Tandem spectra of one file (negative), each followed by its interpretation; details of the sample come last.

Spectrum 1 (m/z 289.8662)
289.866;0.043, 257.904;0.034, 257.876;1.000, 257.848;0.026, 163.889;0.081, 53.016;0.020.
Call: Likely inorganic or metal-containing ion. A better scan would help confirm this. Confidence 0.78. It comes off at 29.7 min. Energy setting: 21.5.

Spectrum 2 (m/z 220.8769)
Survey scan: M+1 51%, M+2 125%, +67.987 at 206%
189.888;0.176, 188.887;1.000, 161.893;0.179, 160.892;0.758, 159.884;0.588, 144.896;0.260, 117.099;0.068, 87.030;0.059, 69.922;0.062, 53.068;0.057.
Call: Likely inorganic or metal-containing ion. Confidence 0.80. It comes off at 29.7 min. Energy setting: 21.5.

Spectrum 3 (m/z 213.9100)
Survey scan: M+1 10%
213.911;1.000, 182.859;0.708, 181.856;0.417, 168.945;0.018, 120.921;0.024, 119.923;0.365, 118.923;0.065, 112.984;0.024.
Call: Likely inorganic or metal-containing ion. Confidence 0.80. It comes off at 29.7 min. Energy setting: 21.5.

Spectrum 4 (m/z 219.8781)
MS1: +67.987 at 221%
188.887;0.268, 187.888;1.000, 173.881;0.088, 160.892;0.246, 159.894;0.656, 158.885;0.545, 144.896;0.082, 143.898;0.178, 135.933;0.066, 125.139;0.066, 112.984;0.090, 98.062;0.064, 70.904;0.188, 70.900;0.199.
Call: Likely inorganic or metal-containing ion. Confidence 0.80. It comes off at 29.7 min. Energy setting: 21.5.

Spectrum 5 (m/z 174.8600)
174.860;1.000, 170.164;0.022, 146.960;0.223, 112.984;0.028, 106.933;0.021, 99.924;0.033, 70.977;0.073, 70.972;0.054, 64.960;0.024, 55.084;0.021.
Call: Likely inorganic or metal-containing ion. Confidence 0.80. The spectrum may be mixed. It comes off at 29.7 min. Energy setting: 21.5.

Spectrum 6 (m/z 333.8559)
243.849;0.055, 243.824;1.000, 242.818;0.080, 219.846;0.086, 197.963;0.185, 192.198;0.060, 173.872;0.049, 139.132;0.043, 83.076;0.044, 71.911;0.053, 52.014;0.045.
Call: Likely inorganic or metal-containing ion. A better scan would help confirm this. Confidence 0.78. It comes off at 29.7 min. Energy setting: 21.5.

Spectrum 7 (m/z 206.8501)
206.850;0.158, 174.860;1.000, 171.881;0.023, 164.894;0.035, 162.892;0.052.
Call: Likely inorganic or metal-containing ion. Confidence 0.80. It comes off at 29.7 min. Energy setting: 21.5.

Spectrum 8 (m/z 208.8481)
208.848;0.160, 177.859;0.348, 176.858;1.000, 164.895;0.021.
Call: Likely inorganic or metal-containing ion. Confidence 0.80. It comes off at 29.7 min. Energy setting: 21.5.

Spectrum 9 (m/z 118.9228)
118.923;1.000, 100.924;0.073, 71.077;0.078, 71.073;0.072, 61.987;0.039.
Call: Likely inorganic or metal-containing ion. A better scan would help confirm this. Confidence 0.78. The spectrum may be mixed. It comes off at 29.8 min. Energy setting: 21.5.

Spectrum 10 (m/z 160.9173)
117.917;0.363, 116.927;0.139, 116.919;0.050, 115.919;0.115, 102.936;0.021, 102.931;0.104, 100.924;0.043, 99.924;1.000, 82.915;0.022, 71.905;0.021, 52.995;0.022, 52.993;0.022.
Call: Likely inorganic or metal-containing ion. Confidence 0.80. The spectrum may be mixed. It comes off at 29.8 min. Energy setting: 21.5.

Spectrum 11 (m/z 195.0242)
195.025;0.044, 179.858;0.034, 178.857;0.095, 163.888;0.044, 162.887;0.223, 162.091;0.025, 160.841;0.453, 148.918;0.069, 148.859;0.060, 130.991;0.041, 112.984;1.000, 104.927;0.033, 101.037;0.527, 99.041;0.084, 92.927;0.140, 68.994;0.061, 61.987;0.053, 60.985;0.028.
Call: Likely inorganic or metal-containing ion. Confidence 0.80. The spectrum may be mixed. It comes off at 29.8 min. Energy setting: 21.5.

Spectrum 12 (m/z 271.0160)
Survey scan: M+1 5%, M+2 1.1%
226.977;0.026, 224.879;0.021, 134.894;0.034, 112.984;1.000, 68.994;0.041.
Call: Likely inorganic or metal-containing ion. Confidence 0.80. It comes off at 29.8 min. Energy setting: 21.5.

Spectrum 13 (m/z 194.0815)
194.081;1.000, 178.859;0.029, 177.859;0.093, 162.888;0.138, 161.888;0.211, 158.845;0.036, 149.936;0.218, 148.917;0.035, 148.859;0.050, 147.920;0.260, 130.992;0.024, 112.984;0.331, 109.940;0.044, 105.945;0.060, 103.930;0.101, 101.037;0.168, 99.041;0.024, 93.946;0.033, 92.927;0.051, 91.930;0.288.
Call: Likely inorganic or metal-containing ion. Confidence 0.80. The spectrum may be mixed. It comes off at 29.8 min. Energy setting: 21.5.

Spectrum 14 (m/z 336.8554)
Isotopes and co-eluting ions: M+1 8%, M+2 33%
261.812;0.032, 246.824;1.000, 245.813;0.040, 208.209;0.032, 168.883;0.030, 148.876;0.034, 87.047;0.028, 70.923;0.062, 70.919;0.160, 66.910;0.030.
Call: Likely inorganic or metal-containing ion. A better scan would help confirm this. Confidence 0.78. It comes off at 29.8 min. Energy setting: 21.5.

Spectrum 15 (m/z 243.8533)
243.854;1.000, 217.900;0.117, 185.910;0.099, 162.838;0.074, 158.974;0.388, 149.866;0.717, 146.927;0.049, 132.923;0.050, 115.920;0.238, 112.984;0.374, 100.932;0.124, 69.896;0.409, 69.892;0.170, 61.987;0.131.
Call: Likely inorganic or metal-containing ion. Confidence 0.80. It comes off at 29.8 min. Energy setting: 21.5.

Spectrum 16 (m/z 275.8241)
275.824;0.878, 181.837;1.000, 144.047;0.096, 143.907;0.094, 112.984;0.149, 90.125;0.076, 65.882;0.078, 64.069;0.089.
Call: Likely inorganic or metal-containing ion. Confidence 0.65. It comes off at 29.8 min. Energy setting: 21.5.

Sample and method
Sample origin: Solanum lycopersicum
MS platform: Thermo Q Exactive Plus Orbitrap
This injection: extract: isopropanol/chloroform/methanol lipid extraction; strain: Moneymaker; treatment: control (no waterlogging); method: C30 reversed phase, negative mode; material: roots; chromatography: Reversed phase; Thermo Accucore C30 (150 x 2.1mm,2.6um)
Dataset: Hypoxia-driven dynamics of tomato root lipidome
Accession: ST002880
